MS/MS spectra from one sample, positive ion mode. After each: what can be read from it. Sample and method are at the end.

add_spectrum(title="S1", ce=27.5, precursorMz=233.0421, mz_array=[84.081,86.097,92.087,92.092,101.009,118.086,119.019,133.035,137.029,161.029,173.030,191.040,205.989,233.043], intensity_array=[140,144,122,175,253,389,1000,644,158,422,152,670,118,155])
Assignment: Small ions: 84.081 C5H10N+. No confident formula. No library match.

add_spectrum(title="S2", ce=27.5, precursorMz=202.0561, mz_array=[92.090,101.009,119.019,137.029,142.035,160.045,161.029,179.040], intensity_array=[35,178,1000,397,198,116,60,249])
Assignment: Mass differences fit C2H2O to 160.045, C2H4O2 to 142.035. No confident formula. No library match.

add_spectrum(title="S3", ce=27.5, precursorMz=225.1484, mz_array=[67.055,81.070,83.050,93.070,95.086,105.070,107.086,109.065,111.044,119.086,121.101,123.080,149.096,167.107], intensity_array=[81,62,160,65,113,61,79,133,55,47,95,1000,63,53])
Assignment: Tentative composition C13H21O3+. The call may need more than this one scan.
Assigned peaks: 67.055 C5H7+; 81.070 C6H9+; 83.050 C5H7O+; 93.070 C7H9+; 95.086 C7H11+; 105.070 C8H9+; 107.086 C8H11+; 109.065 C7H9O+; 111.044 C6H7O2+; 119.086 C9H11+; 121.101 C9H13+; 123.080 C8H11O+; 149.096 C10H13O+ (C3H8O2 lost); 167.107 C10H15O2+ (C3H6O lost)

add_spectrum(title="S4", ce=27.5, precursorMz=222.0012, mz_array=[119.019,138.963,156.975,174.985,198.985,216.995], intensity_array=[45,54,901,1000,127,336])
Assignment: Reads as inorganic or metal-containing ion.

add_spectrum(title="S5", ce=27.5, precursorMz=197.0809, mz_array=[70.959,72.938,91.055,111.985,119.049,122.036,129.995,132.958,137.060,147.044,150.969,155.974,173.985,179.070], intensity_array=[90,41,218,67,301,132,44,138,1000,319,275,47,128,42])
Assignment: [M+H]+ of C10H12O4; a weak lead is 4Hydroxy3MEthoxyPhenylPropionic acid, COc1cc(CCC(=O)O)ccc1O or something close to it.
Assigned peaks: 91.055 C7H7+; 119.049 C8H7O+ (C2H6O3 lost); 122.036 C7H6O2+•; 137.060 C8H9O2+ (C2H4O2 lost); 147.044 C9H7O2+ (CH6O2 lost); 179.070 C10H11O3+ (H2O lost)
Ranked candidates for C10H12O4 [M+H]+: 4Hydroxy3MEthoxyPhenylPropionic acid, COc1cc(CCC(=O)O)ccc1O 15%; COc1cc(CC(=O)CO)ccc1O 9%; 1-(4-hydroxy-3-methoxyphenyl)-2-methoxyethanone, COCC(=O)c1ccc(O)c(OC)c1 8%; other 68%

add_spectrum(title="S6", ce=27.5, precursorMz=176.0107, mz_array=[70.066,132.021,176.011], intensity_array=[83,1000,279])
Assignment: Mass differences fit CO2 to 132.021. Tentative formulas, best first: C6H7ClNO3+, score 0.35. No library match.

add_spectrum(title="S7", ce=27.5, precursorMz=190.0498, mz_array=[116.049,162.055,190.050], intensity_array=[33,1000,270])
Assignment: [M+H]+ of C10H7NO3, probably Kynurenic acid, O=C(O)c1cc(=O)c2ccccc2[nH]1.
Assigned peaks: 162.055 C9H8NO2+ (CO lost); 190.050 C10H8NO3+ (precursor)
Ranked candidates for C10H7NO3 [M+H]+: Kynurenic acid, O=C(O)c1cc(=O)c2ccccc2[nH]1 80%; 8-hydroxy-2-quinolinecarboxylic acid, O=C(O)c1ccc2cccc(O)c2n1 3%; other 17%

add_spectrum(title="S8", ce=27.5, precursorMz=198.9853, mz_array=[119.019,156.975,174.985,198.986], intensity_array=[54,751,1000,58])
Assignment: Reads as inorganic or metal-containing ion.

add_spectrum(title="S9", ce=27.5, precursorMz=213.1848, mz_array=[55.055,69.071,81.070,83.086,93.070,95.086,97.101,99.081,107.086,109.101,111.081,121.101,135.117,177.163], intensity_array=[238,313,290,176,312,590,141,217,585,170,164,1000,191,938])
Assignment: Likely formula C13H24O2 ([M+H]+, ion C13H25O2+).
Assigned peaks: 55.055 C4H7+; 69.071 C5H9+; 81.070 C6H9+; 83.086 C6H11+; 93.070 C7H9+; 95.086 C7H11+; 97.101 C7H13+; 99.081 C6H11O+; 107.086 C8H11+; 109.101 C8H13+; 111.081 C7H11O+; 135.117 C10H15+ (C3H10O2 lost); 177.163 C13H21+ (2 H2O lost)

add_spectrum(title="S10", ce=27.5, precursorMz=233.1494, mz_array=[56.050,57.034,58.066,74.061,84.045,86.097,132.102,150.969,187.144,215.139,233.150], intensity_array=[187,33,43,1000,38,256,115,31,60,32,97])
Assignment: Likely formula C10H20N2O4 ([M+H]+, ion C10H21N2O4+). Likely class: Carboxylic acids and derivatives.
Assigned peaks: 56.050 C3H6N+; 58.066 C3H8N+; 74.061 C3H8NO+; 86.097 C5H12N+; 132.102 C6H14NO2+; 187.144 C9H19N2O2+ (CH2O2 lost); 233.150 C10H21N2O4+ (precursor)
Ranked candidates for C10H20N2O4 [M+H]+: Threonylleucine, CC(C)CC(NC(=O)C(N)C(C)O)C(=O)O 30%; Thr-Ile, CCC(C)C(NC(=O)C(N)C(C)O)C(=O)O 10%; other 60%

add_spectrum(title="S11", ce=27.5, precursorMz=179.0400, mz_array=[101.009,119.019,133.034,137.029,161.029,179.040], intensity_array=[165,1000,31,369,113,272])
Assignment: Mass differences fit H2O to 161.029, C2H2O to 137.029, C2H4O2 to 119.019. No confident formula. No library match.

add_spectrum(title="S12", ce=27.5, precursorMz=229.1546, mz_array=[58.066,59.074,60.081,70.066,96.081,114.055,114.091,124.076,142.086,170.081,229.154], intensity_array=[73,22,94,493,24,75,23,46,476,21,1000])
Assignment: [M]+ of C11H21N2O3; best candidate, uncertain: Tmap, CC(C(=O)N1CCCC1C(=O)[O-])[N+](C)(C)C. Likely class: Carboxylic acids and derivatives.
Assigned peaks: 58.066 C3H8N+; 60.081 C3H10N+; 70.066 C4H8N+; 96.081 C6H10N+; 114.055 C5H8NO2+; 114.091 C6H12NO+; 124.076 C7H10NO+; 142.086 C7H12NO2+ (C4H9NO lost); 170.081 C8H12NO3+ (C3H9N lost); 229.154 C11H21N2O3+ (precursor)
Ranked candidates for C11H20N2O3 [M]+: Tmap, CC(C(=O)N1CCCC1C(=O)[O-])[N+](C)(C)C 70%; other 30%

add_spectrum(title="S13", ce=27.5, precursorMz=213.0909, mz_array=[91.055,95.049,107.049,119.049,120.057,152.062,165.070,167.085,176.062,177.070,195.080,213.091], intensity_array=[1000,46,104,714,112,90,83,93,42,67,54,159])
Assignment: [M+H]+ of C14H12O2; best candidate, uncertain: stilbene-4,4'-diol, Oc1ccc(C=Cc2ccc(O)cc2)cc1.
Assigned peaks: 91.055 C7H7+; 95.049 C6H7O+; 107.049 C7H7O+; 119.049 C8H7O+ (C6H6O lost); 120.057 C8H8O+•; 165.070 C13H9+ (CH4O2 lost); 167.085 C13H11+ (CH2O2 lost); 177.070 C14H9+ (2 H2O lost); 195.080 C14H11O+ (H2O lost); 213.091 C14H13O2+ (precursor)
Ranked candidates for C14H12O2 [M+H]+: stilbene-4,4'-diol, Oc1ccc(C=Cc2ccc(O)cc2)cc1 56%; 3-[(E)-2-(4-hydroxyphenyl)ethenyl]phenol, Oc1ccc(C=Cc2cccc(O)c2)cc1 5%; other 39%

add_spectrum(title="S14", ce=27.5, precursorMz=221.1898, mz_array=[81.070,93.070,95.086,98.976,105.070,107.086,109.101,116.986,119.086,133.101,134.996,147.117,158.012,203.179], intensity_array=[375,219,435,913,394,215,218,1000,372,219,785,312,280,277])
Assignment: Likely formula C15H24O ([M+H]+, ion C15H25O+).
Assigned peaks: 81.070 C6H9+; 93.070 C7H9+; 95.086 C7H11+; 105.070 C8H9+; 107.086 C8H11+; 109.101 C8H13+; 119.086 C9H11+; 133.101 C10H13+ (C5H12O lost); 147.117 C11H15+ (C4H10O lost); 203.179 C15H23+ (H2O lost)

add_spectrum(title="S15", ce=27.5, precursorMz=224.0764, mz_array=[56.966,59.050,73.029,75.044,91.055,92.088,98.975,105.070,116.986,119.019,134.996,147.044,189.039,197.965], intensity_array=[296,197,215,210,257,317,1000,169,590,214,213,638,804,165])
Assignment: Mass differences fit H2O + NH3 to 189.039. Small ions: 91.055 C7H7+, 75.044 C3H7O2+, 73.029 C3H5O2+. Possible markers: 91.055 (benzyl or tropylium). No confident formula. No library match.

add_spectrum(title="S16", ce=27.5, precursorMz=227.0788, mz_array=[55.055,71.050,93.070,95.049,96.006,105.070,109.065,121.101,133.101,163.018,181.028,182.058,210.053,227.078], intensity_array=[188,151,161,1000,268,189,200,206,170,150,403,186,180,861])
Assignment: Tentative composition C11H12N2NaO2+. The call may need more than this one scan.
Assigned peaks: 55.055 C4H7+; 71.050 C4H7O+; 93.070 C7H9+; 95.049 C6H7O+; 96.006 C2H3NNaO2+; 105.070 C8H9+; 109.065 C7H9O+; 182.058 C10H9NNaO+ (CH3NO lost); 210.053 C11H9NNaO2+ (NH3 lost); 227.078 C11H12N2NaO2+ (precursor)
Ranked candidates for C11H12N2O2 [M+Na]+: Tryptophan, NC(Cc1c[nH]c2ccccc12)C(=O)O 55%; other 45%

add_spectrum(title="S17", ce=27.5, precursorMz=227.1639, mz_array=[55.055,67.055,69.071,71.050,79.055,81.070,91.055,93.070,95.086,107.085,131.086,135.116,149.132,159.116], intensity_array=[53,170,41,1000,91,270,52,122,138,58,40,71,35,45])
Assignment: Tentatively the lipid FA 12:2;O methyl ester (C13H22O3, [M+H]+).
Assigned peaks: 55.055 C4H7+; 67.055 C5H7+; 69.071 C5H9+; 71.050 C4H7O+; 79.055 C6H7+; 81.070 C6H9+; 91.055 C7H7+; 93.070 C7H9+; 95.086 C7H11+; 107.085 C8H11+; 131.086 C10H11+ (C3H12O3 lost); 135.116 C10H15+ (C3H8O3 lost); 159.116 C12H15+ (CH8O3 lost)

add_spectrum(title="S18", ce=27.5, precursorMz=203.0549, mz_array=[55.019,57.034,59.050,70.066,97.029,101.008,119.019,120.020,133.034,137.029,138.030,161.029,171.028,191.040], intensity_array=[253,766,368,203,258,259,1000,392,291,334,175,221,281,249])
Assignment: Mass differences fit CH4O to 171.028. Small ions: 138.030 C5H4N3O2+, 97.029 C5H5O2+. No confident formula. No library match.

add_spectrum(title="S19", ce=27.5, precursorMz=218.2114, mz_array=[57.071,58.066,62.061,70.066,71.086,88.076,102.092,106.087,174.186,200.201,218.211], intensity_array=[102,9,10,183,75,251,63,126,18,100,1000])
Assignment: [M+H]+ of C12H27NO2; best candidate, uncertain: 2-[2-hydroxyethyl(octyl)amino]ethanol, CCCCCCCCN(CCO)CCO. Likely class: Organonitrogen compounds.
Assigned peaks: 57.071 C4H9+; 70.066 C4H8N+; 71.086 C5H11+; 88.076 C4H10NO+; 102.092 C5H12NO+; 106.087 C4H12NO2+; 174.186 C10H24NO+ (C2H4O lost); 200.201 C12H26NO+ (H2O lost); 218.211 C12H28NO2+ (precursor)
Ranked candidates: 2-[2-hydroxyethyl(octyl)amino]ethanol, CCCCCCCCN(CCO)CCO as [M+H]+ 60%; Dodecanoic acid, CCCCCCCCCCCC(=O)O as [M+NH4]+ 7%; other 33%

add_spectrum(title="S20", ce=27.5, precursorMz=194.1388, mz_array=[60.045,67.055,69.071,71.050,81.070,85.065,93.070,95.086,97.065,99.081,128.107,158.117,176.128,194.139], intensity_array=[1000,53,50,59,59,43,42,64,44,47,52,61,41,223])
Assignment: Tentatively the lipid SPB 8:0;O4 (C8H19NO4, [M+H]+).
Assigned peaks: 60.045 C2H6NO+; 67.055 C5H7+; 69.071 C5H9+; 71.050 C4H7O+; 81.070 C6H9+; 85.065 C5H9O+; 93.070 C7H9+; 95.086 C7H11+ (CH9NO4 lost); 97.065 C6H9O+ (C2H11NO3 lost); 99.081 C6H11O+ (C2H9NO3 lost); 128.107 C7H14NO+ (CH6O3 lost); 158.117 C8H16NO2+ (2 H2O lost); 176.128 C8H18NO3+ (H2O lost); 194.139 C8H20NO4+ (precursor)

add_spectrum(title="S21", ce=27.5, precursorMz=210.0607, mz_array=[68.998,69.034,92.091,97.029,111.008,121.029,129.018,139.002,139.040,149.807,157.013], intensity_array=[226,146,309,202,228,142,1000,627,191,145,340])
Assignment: [M+NH4]+ of C6H8O7, probably Citric acid, O=C(O)CC(O)(CC(=O)O)C(=O)O. Likely class: Carboxylic acids and derivatives.
Assigned peaks: 68.998 C3HO2+; 69.034 C4H5O+; 97.029 C5H5O2+; 111.008 C5H3O3+ (CH9NO4 lost); 129.018 C5H5O4+ (CH7NO3 lost); 157.013 C6H5O5+ (2 H2O + NH3 lost)
Ranked candidates for C6H8O7 [M+NH4]+: Citric acid, O=C(O)CC(O)(CC(=O)O)C(=O)O 79%; other 21%

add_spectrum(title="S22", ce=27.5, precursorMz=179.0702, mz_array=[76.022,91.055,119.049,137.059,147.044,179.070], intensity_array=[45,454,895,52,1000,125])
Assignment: [M+H]+ of C10H10O3; best candidate, uncertain: Methyl 4-hydroxycinnamate, COC(=O)C=Cc1ccc(O)cc1.
Assigned peaks: 91.055 C7H7+ (C3H4O3 lost); 119.049 C8H7O+ (C2H4O2 lost); 137.059 C8H9O2+ (C2H2O lost); 147.044 C9H7O2+ (CH4O lost); 179.070 C10H11O3+ (precursor)
Ranked candidates for C10H10O3 [M+H]+: Methyl 4-hydroxycinnamate, COC(=O)C=Cc1ccc(O)cc1 68%; other 32%

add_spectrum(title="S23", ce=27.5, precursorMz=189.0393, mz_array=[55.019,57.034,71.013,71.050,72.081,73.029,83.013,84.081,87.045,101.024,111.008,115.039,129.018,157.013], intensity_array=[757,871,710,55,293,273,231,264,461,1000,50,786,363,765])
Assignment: Mass differences fit CH4O to 157.013, C2H4O2 to 129.018, C2H2O3 to 115.039. Small ions: 129.018 C5H5O4+, 115.039 C5H7O3+, 101.024 C4H5O3+, 87.045 C4H7O2+, 83.013 C4H3O2+, 73.029 C3H5O2+, 71.050 C4H7O+, 71.013 C3H3O2+. No confident formula. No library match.

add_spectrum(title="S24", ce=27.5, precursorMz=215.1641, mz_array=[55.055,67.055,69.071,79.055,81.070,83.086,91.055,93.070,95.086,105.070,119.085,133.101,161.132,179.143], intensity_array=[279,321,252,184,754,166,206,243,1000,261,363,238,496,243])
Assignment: Likely formula C12H22O3 ([M+H]+, ion C12H23O3+).
Assigned peaks: 55.055 C4H7+; 67.055 C5H7+; 69.071 C5H9+; 79.055 C6H7+; 81.070 C6H9+; 83.086 C6H11+; 91.055 C7H7+; 93.070 C7H9+; 95.086 C7H11+; 105.070 C8H9+; 119.085 C9H11+ (C3H12O3 lost); 133.101 C10H13+ (C2H10O3 lost); 161.132 C12H17+ (3 H2O lost); 179.143 C12H19O+ (2 H2O lost)

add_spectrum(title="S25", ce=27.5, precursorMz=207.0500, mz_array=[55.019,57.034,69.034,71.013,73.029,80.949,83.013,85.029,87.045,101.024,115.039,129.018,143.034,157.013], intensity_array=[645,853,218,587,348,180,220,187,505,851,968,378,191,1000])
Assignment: Likely formula C7H10O7 ([M+H]+, ion C7H11O7+).
Assigned peaks: 55.019 C3H3O+; 57.034 C3H5O+; 69.034 C4H5O+; 71.013 C3H3O2+; 73.029 C3H5O2+; 83.013 C4H3O2+; 85.029 C4H5O2+; 87.045 C4H7O2+; 101.024 C4H5O3+; 115.039 C5H7O3+ (C2H4O4 lost); 129.018 C5H5O4+ (C2H6O3 lost); 143.034 C6H7O4+ (CH2O2 + H2O lost); 157.013 C6H5O5+ (CH6O2 lost)

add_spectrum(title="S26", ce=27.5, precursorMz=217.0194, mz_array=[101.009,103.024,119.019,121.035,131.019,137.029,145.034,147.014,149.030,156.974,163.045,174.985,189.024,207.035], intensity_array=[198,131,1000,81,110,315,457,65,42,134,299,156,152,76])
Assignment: Mass differences fit CO to 189.024, C3H2O3 to 131.019. No confident formula. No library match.

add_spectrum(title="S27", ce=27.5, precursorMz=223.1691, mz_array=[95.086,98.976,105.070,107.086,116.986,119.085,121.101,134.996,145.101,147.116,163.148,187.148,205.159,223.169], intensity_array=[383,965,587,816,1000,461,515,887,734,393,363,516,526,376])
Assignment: Likely formula C14H22O2 ([M+H]+, ion C14H23O2+).
Assigned peaks: 95.086 C7H11+; 105.070 C8H9+; 107.086 C8H11+; 119.085 C9H11+; 121.101 C9H13+; 145.101 C11H13+ (C3H10O2 lost); 147.116 C11H15+ (C3H8O2 lost); 163.148 C12H19+ (C2H4O2 lost); 187.148 C14H19+ (2 H2O lost); 205.159 C14H21O+ (H2O lost); 223.169 C14H23O2+ (precursor)

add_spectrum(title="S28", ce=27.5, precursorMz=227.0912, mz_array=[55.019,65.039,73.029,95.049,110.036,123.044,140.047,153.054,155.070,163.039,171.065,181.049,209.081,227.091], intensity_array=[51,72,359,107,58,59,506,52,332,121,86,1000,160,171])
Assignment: [M+H]+ of C11H14O5, probably COc1cc(C(=O)CCO)cc(OC)c1O. Likely class: Organooxygen compounds.
Assigned peaks: 55.019 C3H3O+; 65.039 C5H5+; 73.029 C3H5O2+; 95.049 C6H7O+; 123.044 C7H7O2+; 140.047 C7H8O3+•; 153.054 C8H9O3+ (C3H6O2 lost); 155.070 C8H11O3+ (C3H4O2 lost); 163.039 C9H7O3+ (C2H8O2 lost); 171.065 C8H11O4+ (C3H4O lost); 181.049 C9H9O4+ (C2H6O lost); 209.081 C11H13O4+ (H2O lost); 227.091 C11H15O5+ (precursor)
Ranked candidates for C11H14O5 [M+H]+: COc1cc(C(=O)CCO)cc(OC)c1O 72%; other 28%

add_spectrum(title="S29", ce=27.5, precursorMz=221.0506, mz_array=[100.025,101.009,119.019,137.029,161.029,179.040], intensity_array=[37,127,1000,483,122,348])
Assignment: Mass differences fit C2H2O to 179.040, C2H4O2 to 161.029. No confident formula. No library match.

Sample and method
Study organism: Prunus persica
MS platform: Q Exactive
Project: Reference metabolome of Prunus persica, several tissues, redundant spectra removed
